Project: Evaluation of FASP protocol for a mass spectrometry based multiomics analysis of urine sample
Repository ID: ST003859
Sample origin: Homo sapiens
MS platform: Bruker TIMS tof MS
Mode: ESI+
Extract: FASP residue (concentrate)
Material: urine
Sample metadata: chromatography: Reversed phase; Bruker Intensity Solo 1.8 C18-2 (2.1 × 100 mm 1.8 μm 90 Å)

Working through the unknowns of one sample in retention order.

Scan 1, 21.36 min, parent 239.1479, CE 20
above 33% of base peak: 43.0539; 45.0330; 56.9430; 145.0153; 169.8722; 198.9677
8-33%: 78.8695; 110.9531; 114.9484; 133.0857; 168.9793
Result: Composition C10H23O6+; not identified further. A better scan would help confirm this. Much of the strong signal is not assigned to this ion. The spectrum may be mixed.

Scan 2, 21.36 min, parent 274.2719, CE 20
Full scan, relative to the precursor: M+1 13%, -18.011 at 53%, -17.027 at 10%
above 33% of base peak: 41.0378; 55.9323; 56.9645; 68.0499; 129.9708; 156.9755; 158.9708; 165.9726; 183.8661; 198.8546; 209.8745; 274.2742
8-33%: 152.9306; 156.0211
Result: Best ion formula, uncertain: C16H36NO2+. A better scan would help confirm this. Much of the strong signal is not assigned to this ion.

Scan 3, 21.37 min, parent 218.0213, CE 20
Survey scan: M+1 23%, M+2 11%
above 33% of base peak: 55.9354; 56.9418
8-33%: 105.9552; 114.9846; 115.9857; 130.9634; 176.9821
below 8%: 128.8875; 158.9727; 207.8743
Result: Likely inorganic or metal-containing ion.
